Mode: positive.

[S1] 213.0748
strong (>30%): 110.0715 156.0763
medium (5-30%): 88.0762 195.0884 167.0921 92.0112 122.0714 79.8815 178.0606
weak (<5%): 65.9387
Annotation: By mass alone: 122.0714 C6H8N3+, 110.0715 C5H8N3+. No confident formula. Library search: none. Observed at 103 s.

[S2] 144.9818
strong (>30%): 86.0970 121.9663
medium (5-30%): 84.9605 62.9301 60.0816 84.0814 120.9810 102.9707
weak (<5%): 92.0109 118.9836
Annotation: Reads as inorganic or metal-containing ion. A better scan would help confirm this. Observed at 93 s.

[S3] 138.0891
strong (>30%): 84.0814 [C5H10N+] 84.0450 [C4H6NO+] 130.0862
medium (5-30%): 58.0659 [C3H8N+] 56.0504 [C3H6N+] 138.0914 [C8H12NO+ precursor] 129.1022 133.0345 110.0712 110.0606 [C6H8NO+]
Annotation: Ion formula probably C8H12NO+. Observed at 101 s.

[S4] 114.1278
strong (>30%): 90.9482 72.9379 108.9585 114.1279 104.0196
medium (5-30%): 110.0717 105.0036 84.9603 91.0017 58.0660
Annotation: Ion formula probably C7H16N+. The call may need more than this one scan. Some main peaks are unassigned, so the spectrum may be mixed. Observed at 99 s.

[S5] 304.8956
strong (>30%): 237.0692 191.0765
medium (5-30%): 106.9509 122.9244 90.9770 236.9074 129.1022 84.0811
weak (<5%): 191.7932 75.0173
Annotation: By mass alone: 84.0811 C5H10N+. No confident formula. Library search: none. Observed at 100 s.

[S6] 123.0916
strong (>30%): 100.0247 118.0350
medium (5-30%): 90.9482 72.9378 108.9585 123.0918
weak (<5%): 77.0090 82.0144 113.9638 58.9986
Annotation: Ion formula probably C7H11N2+. The call may need more than this one scan. Some main peaks are unassigned, so the spectrum may be mixed. Observed at 94 s.

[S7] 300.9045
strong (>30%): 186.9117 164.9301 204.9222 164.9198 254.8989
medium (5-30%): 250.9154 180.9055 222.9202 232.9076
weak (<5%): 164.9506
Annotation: Reads as inorganic or metal-containing ion. Observed at 102 s.

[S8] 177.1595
strong (>30%): 177.1596 [C8H21N2O2+ precursor] 120.1020 [C5H14NO2+] 58.0660 [C3H8N+]
medium (5-30%): 84.9605 84.0813 [C5H10N+] 94.0656 [C6H8N+] 120.9810 70.0658 [C4H8N+] 102.9707 130.0711
Annotation: Ion formula probably C8H21N2O2+. Observed at 98 s.
Ranked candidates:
- 3-aminopropyl-bis(2-hydroxyethyl)-methylazanium, C[N+](CCO)(CCO)CCCN as [M]+: 0.07
- 3-[2-(3-aminopropoxy)ethoxy]propan-1-amine, NCCCOCCOCCCN as [M+H]+: 0.04
- something else: 0.89

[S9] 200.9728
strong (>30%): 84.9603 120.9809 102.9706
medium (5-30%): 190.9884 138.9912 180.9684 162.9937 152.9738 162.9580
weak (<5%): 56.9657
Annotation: Reads as inorganic or metal-containing ion. Observed at 95 s.

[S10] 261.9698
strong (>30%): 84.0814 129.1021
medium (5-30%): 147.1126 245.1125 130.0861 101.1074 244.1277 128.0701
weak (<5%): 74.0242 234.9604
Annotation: No confident formula. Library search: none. Observed at 100 s.

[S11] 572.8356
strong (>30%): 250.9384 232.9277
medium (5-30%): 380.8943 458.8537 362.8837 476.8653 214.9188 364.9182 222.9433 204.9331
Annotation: Reads as inorganic or metal-containing ion. Observed at 97 s.

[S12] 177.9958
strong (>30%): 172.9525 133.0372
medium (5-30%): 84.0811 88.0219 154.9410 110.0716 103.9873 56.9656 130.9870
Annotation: No confident formula. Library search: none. Observed at 100 s.

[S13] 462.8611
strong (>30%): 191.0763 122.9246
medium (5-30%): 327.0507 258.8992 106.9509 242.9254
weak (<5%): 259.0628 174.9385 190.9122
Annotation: Likely salt cluster ion: C6O6F9Na2K2+. Observed at 101 s.

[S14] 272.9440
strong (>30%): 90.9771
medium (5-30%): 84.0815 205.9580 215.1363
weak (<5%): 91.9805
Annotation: Reads as inorganic or metal-containing ion. Observed at 100 s.

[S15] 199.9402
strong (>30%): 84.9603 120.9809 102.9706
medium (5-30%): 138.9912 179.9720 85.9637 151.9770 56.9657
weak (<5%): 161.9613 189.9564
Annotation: Reads as inorganic or metal-containing ion. Observed at 96 s.

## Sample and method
Mass spectrometer: Q Exactive
Method: iterative inclusion list acquisition
Material: sewage sludge
Dataset: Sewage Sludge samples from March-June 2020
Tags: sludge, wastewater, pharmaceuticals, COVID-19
